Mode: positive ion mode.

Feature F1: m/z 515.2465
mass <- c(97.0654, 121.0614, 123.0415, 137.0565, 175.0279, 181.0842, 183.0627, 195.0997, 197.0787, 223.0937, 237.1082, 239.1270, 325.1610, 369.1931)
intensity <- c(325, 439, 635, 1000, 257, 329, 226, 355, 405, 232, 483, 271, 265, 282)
Likely formula C23H40O11 ([M+Na]+, ion C23H40NaO11+). This scan alone may not settle the call. (p = 0.70). RT = 425 s.
Fragment ions: 369.1931 = C19H29O7+ | 325.1610 = C15H26NaO6+ | 97.0654 = C6H9O+

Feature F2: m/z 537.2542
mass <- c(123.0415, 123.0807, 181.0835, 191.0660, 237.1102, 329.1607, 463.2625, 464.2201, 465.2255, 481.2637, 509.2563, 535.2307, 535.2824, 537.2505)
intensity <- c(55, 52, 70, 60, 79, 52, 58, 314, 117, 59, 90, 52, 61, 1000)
Tentative composition C32H33N4O4+. This scan alone may not settle the call. (p = 0.63). RT = 447 s.
Fragment ions: 537.2505 = C32H33N4O4+ (precursor) | 509.2563 = C31H33N4O3+ loss of CO | 481.2637 = C30H33N4O2+ loss of C2O2 | 464.2201 = C31H30NO3+ loss of CH3N3O | 329.1607 = C17H21N4O3+ | 123.0807 = C8H11O+

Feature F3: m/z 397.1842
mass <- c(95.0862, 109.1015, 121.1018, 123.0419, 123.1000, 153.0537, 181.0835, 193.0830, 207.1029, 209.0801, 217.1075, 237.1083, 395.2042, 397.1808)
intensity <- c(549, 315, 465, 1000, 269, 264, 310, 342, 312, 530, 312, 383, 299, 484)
Tentative composition C20H29O8+. This scan alone may not settle the call. (p = 0.73). RT = 450 s.
Fragment ions: 217.1075 = C10H17O5+ | 207.1029 = C12H15O3+ | 153.0537 = C8H9O3+ | 121.1018 = C9H13+ | 109.1015 = C8H13+ | 95.0862 = C7H11+

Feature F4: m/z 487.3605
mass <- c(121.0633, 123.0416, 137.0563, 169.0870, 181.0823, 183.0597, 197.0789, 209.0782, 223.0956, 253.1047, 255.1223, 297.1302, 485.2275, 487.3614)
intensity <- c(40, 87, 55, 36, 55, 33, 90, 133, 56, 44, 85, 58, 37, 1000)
Candidate ion formulas, none certain: C25H52NaO7+, score 0.16. RT = 452 s

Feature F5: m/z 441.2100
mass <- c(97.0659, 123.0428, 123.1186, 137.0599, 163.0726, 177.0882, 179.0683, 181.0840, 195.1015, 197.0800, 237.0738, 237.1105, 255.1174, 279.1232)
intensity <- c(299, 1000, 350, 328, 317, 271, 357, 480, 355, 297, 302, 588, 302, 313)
Likely formula C20H34O9 ([M+Na]+, ion C20H34NaO9+). This scan alone may not settle the call. (p = 0.76). RT = 456 s.
Fragment ions: 237.0738 = C10H14NaO5+ | 97.0659 = C6H9O+

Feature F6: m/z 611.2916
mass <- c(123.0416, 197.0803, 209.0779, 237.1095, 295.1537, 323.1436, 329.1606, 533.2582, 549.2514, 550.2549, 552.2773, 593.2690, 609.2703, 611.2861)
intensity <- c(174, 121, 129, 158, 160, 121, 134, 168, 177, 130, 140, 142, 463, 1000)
Tentative composition C35H39N4O6+. This scan alone may not settle the call. (p = 0.84). RT = 471 s.
Fragment ions: 611.2861 = C35H39N4O6+ (precursor) | 549.2514 = C33H33N4O4+ loss of C2H6O2 | 533.2582 = C33H33N4O3+ loss of C2H6O3 | 329.1606 = C17H21N4O3+ | 323.1436 = C24H19O+
Candidates for C35H38N4O6 [M+H]+, with the chance of each: CCc1c2[nH]c(c1C)C=C1NC(=C3c4[nH]c(c(C)c4C(=O)C3C(=O)OC)C=c3[nH]c(c(C=O)c3CC)=C2)C(CCC(=O)O)C1C: 14% | not listed: 86%

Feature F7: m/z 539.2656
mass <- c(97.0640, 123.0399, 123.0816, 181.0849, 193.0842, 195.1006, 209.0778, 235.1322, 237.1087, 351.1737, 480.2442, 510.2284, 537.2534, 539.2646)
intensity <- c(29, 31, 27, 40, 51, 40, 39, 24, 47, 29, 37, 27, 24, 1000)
Low-mass fragments fit 123.0816 C8H11O+. RT = 473 s

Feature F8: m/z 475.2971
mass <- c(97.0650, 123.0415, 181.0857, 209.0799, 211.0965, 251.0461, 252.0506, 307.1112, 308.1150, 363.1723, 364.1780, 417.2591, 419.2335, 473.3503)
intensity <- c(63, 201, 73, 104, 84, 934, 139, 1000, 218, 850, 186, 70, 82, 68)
[M+H]+ of C28H43O4P; best candidate, uncertain: bis(2,4-ditert-butylphenyl) hydrogen phosphate, CC(C)(C)c1ccc(OP(=O)(O)Oc2ccc(C(C)(C)C)cc2C(C)(C)C)c(C(C)(C)C)c1. Class: Organic phosphoric acids and derivatives. (p = 0.67). RT = 479 s.
Fragment ions: 419.2335 = C24H36O4P+ loss of C4H8 | 363.1723 = C20H28O4P+ | 307.1112 = C16H20O4P+ | 251.0461 = C12H12O4P+ | 97.0650 = C6H9O+
Candidates for C28H43O4P [M+H]+, with the chance of each: bis(2,4-ditert-butylphenyl) hydrogen phosphate, CC(C)(C)c1ccc(OP(=O)(O)Oc2ccc(C(C)(C)C)cc2C(C)(C)C)c(C(C)(C)C)c1: 67% | not listed: 33%

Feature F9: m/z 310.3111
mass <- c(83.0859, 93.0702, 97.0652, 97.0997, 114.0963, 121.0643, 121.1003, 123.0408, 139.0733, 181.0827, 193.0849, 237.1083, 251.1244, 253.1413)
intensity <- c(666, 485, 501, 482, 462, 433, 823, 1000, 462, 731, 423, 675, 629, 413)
Ion formula C20H40NO+; adduct and structure open. This scan alone may not settle the call. Some main peaks are unassigned, so the spectrum may be mixed. RT = 541 s

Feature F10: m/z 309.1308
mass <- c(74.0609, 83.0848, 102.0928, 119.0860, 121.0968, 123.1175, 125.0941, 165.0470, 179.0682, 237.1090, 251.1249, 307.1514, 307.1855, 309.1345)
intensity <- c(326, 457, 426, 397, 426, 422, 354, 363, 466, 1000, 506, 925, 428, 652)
Low-mass fragments fit 123.1175 C9H15+, 121.0968 C4H13N2O2+, 119.0860 C9H11+, 83.0848 C6H11+, 74.0609 C3H8NO+. RT = 545 s

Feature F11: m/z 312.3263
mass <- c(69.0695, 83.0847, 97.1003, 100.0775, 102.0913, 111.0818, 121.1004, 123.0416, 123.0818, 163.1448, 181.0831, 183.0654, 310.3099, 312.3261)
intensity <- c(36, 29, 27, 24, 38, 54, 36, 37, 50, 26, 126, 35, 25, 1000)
Ion formula C20H42NO+; adduct and structure open. This scan alone may not settle the call. RT = 546 s

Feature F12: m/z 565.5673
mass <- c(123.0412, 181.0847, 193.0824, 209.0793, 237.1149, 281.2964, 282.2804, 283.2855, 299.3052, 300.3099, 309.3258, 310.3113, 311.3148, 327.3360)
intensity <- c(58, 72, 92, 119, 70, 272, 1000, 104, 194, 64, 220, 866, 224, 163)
Likely N-[2-(hexadecanoylamino)ethyl]octadecanamide, CCCCCCCCCCCCCCCCCC(=O)NCCNC(=O)CCCCCCCCCCCCCCC or a close isomer (C36H72N2O2, [M+H]+). (p = 0.75). RT = 552 s.
Fragment ions: 327.3360 = C20H43N2O+ | 310.3113 = C20H40NO+ | 309.3258 = C20H41N2+ | 299.3052 = C18H39N2O+ | 282.2804 = C18H36NO+ | 281.2964 = C18H37N2+
Candidates for C36H72N2O2 [M+H]+, with the chance of each: N-[2-(hexadecanoylamino)ethyl]octadecanamide, CCCCCCCCCCCCCCCCCC(=O)NCCNC(=O)CCCCCCCCCCCCCCC: 75% | not listed: 25%

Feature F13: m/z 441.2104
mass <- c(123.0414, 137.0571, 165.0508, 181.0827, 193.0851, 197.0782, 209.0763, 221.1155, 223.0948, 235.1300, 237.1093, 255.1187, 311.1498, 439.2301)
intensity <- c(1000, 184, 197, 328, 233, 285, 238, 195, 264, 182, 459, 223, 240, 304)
Likely formula C20H34O9 ([M+Na]+, ion C20H34NaO9+). This scan alone may not settle the call. (p = 0.77). RT = 552 s.
Fragment ions: 311.1498 = C16H23O6+ | 221.1155 = C11H18NaO3+

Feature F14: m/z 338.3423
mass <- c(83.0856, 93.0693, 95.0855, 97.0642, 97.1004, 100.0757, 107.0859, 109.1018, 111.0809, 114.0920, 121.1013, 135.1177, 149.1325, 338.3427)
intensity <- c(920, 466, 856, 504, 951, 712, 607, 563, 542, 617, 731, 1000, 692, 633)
Likely formula C22H43NO ([M+H]+, ion C22H44NO+). (p = 0.96). RT = 575 s.
Fragment ions: 338.3427 = C22H44NO+ (precursor) | 149.1325 = C11H17+ | 135.1177 = C10H15+ | 121.1013 = C9H13+ | 114.0920 = C6H12NO+ | 111.0809 = C7H11O+ | 109.1018 = C8H13+ | 107.0859 = C8H11+ | 100.0757 = C5H10NO+ | 97.1004 = C7H13+ | 97.0642 = C6H9O+ | 95.0855 = C7H11+ | 93.0693 = C7H9+ | 83.0856 = C6H11+

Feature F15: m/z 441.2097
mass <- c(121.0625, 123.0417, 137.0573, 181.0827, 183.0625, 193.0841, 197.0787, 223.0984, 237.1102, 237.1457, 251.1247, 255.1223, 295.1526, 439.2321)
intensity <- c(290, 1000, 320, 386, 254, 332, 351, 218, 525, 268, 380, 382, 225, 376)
Likely formula C20H34O9 ([M+Na]+, ion C20H34NaO9+). This scan alone may not settle the call. (p = 0.77). RT = 584 s.
Fragment ions: 251.1247 = C12H20NaO4+ | 237.1457 = C12H22NaO3+

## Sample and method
Organism or sample type: Ceratotherium simum simum
Mass spectrometer: maXis
Preparation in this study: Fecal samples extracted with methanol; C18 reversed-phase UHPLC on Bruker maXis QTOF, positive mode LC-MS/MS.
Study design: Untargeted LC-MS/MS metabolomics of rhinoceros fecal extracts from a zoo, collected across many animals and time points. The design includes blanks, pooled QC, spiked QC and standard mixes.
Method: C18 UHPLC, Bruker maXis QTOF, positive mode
Extract: methanol
Material: feces
Data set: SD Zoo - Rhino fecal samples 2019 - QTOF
Keywords: rhino, transition, fecal metabolome
Repository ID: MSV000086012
